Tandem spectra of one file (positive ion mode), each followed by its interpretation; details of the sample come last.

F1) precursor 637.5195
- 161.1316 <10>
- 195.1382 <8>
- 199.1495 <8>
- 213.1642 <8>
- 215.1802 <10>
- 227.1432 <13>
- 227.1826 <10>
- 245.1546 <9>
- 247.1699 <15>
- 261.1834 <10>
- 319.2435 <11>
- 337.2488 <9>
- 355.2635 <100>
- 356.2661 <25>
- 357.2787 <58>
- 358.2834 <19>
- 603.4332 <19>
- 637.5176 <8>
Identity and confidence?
Main product ions: 357.2787 C24H37O2+, 355.2635 C24H35O2+, 319.2435 C24H31+, 247.1699 C16H23O2+, 227.1432 C16H19O+, 215.1802 C16H23+. Likely CCCCCC=CCC=CCCCCCCCC(=O)OC1CCC2(C)C(CCC3C2CC(O)C2(C)C(C(C)CCC(=O)O)CCC32)C1 or a close isomer (C42H70O5, [M+H-H2O]+). Class: Steroids and steroid derivatives. (p = 0.88). RT 10.1 min.
Candidates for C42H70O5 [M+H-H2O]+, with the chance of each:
CCCCCC=CCC=CCCCCCCCC(=O)OC1CCC2(C)C(CCC3C2CC(O)C2(C)C(C(C)CCC(=O)O)CCC32)C1, p=0.34
CCCCCC=CCC=CCCCCCCCC(=O)OC1CCC2(C)C(C1)CC(O)C1C2CCC2(C)C(C(C)CCC(=O)O)CCC12 (in silico), p=0.07
none of these, p=0.59

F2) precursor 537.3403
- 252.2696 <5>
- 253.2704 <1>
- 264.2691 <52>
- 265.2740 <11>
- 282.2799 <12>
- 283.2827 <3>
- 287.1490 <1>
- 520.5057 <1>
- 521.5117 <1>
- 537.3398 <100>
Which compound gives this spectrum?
Tentative composition C28H50NaO8+. This ion alone may not settle the call. RT 10.6 min.

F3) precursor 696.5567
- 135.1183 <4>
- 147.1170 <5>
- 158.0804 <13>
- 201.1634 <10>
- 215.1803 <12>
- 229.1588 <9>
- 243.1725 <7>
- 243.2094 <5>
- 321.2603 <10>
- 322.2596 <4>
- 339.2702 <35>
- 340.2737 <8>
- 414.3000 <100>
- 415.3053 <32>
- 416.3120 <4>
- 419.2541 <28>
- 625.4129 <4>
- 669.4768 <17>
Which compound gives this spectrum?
Tentative composition C44H74NO5+. This ion alone may not settle the call. (p = 0.67). RT 10.0 min.

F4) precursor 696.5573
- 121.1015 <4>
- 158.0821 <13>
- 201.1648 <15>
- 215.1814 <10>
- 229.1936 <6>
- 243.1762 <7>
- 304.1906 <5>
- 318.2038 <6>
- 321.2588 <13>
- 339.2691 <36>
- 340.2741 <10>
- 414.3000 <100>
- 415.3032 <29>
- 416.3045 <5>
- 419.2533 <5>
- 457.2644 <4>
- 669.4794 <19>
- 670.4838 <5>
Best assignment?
Peaks explained: 414.3000 C26H40NO3+, 339.2691 C24H35O+, 201.1648 C15H21+. Tentative composition C44H74NO5+. (p = 0.81). RT 10.0 min.

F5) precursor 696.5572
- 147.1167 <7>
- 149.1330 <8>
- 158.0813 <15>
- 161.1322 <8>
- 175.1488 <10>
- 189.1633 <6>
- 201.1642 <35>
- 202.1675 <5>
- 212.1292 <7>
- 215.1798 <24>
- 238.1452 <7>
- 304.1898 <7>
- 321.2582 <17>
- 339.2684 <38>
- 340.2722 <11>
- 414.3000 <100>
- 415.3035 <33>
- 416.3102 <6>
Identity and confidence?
Main product ions: 414.3000 C26H40NO3+, 339.2684 C24H35O+. Tentative composition C44H74NO5+. (p = 0.81). RT 10.2 min.

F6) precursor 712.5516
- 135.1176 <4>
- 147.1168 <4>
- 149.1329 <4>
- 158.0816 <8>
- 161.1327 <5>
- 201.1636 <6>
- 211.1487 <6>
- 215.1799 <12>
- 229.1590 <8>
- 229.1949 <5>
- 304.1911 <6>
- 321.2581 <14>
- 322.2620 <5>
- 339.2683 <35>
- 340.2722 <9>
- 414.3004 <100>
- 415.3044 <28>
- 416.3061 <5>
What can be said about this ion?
Main product ions: 414.3004 C26H40NO3+, 339.2683 C24H35O+, 321.2581 C24H33+, 229.1590 C16H21O+, 215.1799 C16H23+, 158.0816 C7H12NO3+. Tentatively CCCCCC=CCC=CCCCCCCCC(=O)OC1CCC2(C)C(CCC3C2CC(O)C2(C)C(C(C)CCC(=O)NCC(=O)O)CCC32)C1 or a related isomer (C44H73NO6, [M+H]+). Class: Steroids and steroid derivatives. (p = 0.59). RT 9.8 min.
Candidates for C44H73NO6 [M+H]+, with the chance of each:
CCCCCC=CCC=CCCCCCCCC(=O)OC1CCC2(C)C(CCC3C2CC(O)C2(C)C(C(C)CCC(=O)NCC(=O)O)CCC32)C1, p=0.59
none of these, p=0.41

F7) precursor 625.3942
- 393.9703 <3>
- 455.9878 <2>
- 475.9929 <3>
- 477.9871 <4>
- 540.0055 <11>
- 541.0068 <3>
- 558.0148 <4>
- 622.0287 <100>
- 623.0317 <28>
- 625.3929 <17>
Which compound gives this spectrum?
Tentative composition C32H58NaO10+. This ion alone may not settle the call. Much of the strong signal is not assigned to this ion. RT 9.9 min.

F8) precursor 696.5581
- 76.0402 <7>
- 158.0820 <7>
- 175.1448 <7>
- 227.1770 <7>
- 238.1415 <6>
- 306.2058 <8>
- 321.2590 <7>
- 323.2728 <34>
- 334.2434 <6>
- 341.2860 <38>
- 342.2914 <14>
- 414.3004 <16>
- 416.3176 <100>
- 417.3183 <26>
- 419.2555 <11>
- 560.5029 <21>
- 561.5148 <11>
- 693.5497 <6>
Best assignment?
Ion C44H74NO5+, likely [M+H]+ of C44H73NO5; structure open. Class: Steroids and steroid derivatives. This scan alone may not settle the call. (p = 0.79). RT 10.6 min.
Candidates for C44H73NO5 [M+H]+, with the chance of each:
CCCCCC=CCC=CCCCCCCCC(=O)OC1CCC2(C)C(CCC3C2CCC2(C)C(C(C)CCC(=O)NCC(=O)O)CCC32)C1, p=0.36
none of these, p=0.64

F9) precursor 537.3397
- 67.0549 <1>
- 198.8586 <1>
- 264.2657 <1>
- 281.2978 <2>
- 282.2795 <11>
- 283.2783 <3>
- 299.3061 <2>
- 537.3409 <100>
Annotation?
Tentative composition C28H50NaO8+. This ion alone may not settle the call. RT 9.9 min.

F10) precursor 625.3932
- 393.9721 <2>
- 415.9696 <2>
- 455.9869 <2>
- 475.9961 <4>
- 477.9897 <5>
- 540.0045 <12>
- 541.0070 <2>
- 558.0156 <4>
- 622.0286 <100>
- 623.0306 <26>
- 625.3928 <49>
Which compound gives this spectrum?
Composition C32H58NaO10+; not identified further. This ion alone may not settle the call. Much of the strong signal is not assigned to this ion. RT 10.5 min.

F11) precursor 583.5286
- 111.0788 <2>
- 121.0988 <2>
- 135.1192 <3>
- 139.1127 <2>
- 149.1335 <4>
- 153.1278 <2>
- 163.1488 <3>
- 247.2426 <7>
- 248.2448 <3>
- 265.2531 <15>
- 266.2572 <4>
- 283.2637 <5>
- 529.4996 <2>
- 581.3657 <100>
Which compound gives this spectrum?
Fragment formulas: 265.2531 C18H33O+, 247.2426 C18H31+. Ion C36H71O5+, likely [M+H]+ of C36H70O5; structure open. Much of the strong signal is not assigned to this ion. RT 10.2 min.

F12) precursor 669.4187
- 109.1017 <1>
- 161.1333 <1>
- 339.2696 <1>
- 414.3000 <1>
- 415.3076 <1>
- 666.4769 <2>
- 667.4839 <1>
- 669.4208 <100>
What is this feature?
Tentative composition C34H62NaO11+. This ion alone may not settle the call. RT 9.9 min.

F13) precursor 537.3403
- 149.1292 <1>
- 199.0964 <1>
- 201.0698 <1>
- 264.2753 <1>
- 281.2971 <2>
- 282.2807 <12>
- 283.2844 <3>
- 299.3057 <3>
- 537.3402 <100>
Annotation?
Composition C28H50NaO8+; not identified further. This ion alone may not settle the call. RT 10.0 min.

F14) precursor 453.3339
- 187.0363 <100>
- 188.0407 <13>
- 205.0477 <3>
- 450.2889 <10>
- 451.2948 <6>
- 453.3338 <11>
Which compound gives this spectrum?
Tentative composition C28H46NaO3+. (p = 0.58). RT 9.9 min.
Candidates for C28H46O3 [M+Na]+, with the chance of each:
Cc1c(O)cc2c(c1C=O)OC(C)(CCCC(C)CCCC(C)CCCC(C)C)CC2, p=0.11
Cc1cc(O)c(C=O)c2c1OC(C)(CCCC(C)CCCC(C)CCCC(C)C)CC2, p=0.10
CC(=O)c1c(O)ccc2c1OC(C)(CCCC(C)CCCC(C)CCCC(C)C)CC2, p=0.06
CC(=O)c1cc2c(cc1O)OC(C)(CCCC(C)CCCC(C)CCCC(C)C)CC2, p=0.04
none of these, p=0.69

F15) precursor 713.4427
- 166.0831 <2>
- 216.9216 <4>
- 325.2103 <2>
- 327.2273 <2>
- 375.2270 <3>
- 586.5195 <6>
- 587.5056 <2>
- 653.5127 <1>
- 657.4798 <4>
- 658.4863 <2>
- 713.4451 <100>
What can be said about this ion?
Tentative composition C36H66NaO12+. This ion alone may not settle the call. RT 10.7 min.

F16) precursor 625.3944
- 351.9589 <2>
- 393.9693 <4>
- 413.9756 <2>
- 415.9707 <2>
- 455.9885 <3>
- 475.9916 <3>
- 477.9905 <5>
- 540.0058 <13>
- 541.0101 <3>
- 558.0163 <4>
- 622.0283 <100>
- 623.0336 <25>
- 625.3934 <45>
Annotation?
Tentative composition C32H58NaO10+. This ion alone may not settle the call. Much of the strong signal is not assigned to this ion. RT 10.4 min.

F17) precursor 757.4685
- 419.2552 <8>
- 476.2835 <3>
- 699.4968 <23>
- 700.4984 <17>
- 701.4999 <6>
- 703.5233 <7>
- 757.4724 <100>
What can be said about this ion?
Tentative composition C38H70NaO13+. This ion alone may not settle the call. RT 10.4 min.

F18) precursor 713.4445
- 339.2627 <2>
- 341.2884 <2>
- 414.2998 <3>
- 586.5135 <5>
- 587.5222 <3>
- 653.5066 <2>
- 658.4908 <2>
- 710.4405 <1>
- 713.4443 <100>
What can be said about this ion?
Tentative composition C36H66NaO12+. This ion alone may not settle the call. RT 10.7 min.

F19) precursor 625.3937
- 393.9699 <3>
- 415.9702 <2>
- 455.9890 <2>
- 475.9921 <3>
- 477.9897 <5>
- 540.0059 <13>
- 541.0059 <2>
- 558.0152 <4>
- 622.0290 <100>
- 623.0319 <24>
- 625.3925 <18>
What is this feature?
Composition C32H58NaO10+; not identified further. This ion alone may not settle the call. Much of the strong signal is not assigned to this ion. RT 9.9 min.

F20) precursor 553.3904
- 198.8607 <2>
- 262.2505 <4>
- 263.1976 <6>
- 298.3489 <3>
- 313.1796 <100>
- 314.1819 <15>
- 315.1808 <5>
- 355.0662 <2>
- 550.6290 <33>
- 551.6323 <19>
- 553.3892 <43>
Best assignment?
Composition C30H58NaO5S+; not identified further. This ion alone may not settle the call. RT 9.9 min.

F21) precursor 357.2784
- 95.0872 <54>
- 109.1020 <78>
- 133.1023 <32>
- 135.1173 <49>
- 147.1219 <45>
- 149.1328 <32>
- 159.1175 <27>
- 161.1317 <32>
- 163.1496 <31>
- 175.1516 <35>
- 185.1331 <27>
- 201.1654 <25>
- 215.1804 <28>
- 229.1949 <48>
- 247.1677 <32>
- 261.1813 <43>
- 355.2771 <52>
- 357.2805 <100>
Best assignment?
Assigned ions: 229.1949 C17H25+, 215.1804 C16H23+, 149.1328 C11H17+, 135.1173 C10H15+, 133.1023 C10H13+, 109.1020 C8H13+. Composition C24H37O2+; not identified further. RT 10.3 min.

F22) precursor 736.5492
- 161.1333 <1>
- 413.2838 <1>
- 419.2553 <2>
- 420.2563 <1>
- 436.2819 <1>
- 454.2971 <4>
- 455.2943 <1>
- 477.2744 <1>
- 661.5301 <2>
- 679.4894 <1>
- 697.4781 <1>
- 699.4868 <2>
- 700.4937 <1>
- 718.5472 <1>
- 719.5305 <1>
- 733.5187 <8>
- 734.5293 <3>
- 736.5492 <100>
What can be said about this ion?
Main product ions: 679.4894 C41H68NaO6+, 454.2971 C28H40NO4+, 436.2819 C26H39NNaO3+, 419.2553 C26H36NaO3+, 161.1333 C12H17+. Ion C44H75NNaO6+, likely [M+Na]+ of C44H75NO6; structure open. RT 10.1 min.

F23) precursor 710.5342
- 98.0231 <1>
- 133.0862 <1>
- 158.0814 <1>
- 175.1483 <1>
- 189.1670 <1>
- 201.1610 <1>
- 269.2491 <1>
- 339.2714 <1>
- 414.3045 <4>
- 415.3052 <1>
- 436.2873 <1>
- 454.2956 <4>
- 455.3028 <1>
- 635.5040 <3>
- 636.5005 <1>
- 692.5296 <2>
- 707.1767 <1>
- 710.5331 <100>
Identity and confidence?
Tentative composition C44H72NO6+. This scan alone may not settle the call. RT 10.1 min.

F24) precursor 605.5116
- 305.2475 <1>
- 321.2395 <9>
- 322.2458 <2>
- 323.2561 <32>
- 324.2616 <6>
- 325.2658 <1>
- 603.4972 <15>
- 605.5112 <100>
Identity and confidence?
Ion C36H70NaO5+, likely [M+Na]+ of C36H70O5; structure open. This ion alone may not settle the call. (p = 0.72). RT 10.2 min.

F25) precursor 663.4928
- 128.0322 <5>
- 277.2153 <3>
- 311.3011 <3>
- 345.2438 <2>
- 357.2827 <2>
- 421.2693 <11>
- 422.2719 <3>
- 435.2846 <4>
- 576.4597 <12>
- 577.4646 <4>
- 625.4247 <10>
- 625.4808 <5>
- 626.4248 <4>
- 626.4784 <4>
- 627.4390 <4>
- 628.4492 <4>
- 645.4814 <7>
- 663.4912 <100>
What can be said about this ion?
Peaks explained: 645.4814 C36H66N2NaO6+, 576.4597 C33H63NNaO5+, 421.2693 C21H38N2NaO5+. Tentative composition C36H68N2NaO7+. (p = 0.56). RT 9.9 min.
Candidates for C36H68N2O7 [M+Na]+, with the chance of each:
CC(C)CCCCCCCCCCCC(=O)OC(CCCCCCCCCCC(C)C)CC(=O)NCC(=O)NC(CO)C(=O)O, p=0.34
Topostin D (D640), CCCCCCCCCCCCCC(CC(=O)NCC(=O)NC(CO)C(=O)O)OC(=O)CCCCCCCCCCCC(C)C, p=0.03
none of these, p=0.63

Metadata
Sample origin: Homo sapiens
MS platform: maXis
Study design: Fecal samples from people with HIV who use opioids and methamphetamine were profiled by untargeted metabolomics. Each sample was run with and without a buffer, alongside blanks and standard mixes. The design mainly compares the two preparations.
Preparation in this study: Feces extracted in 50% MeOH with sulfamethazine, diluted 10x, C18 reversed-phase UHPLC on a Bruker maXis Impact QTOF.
Run details: method: C18 RP-UHPLC, Bruker maXis Impact; clinical group: HIV infection with opioid and methamphetamine addiction; treatment: with buffer; material: feces; extract: 50% methanol
Data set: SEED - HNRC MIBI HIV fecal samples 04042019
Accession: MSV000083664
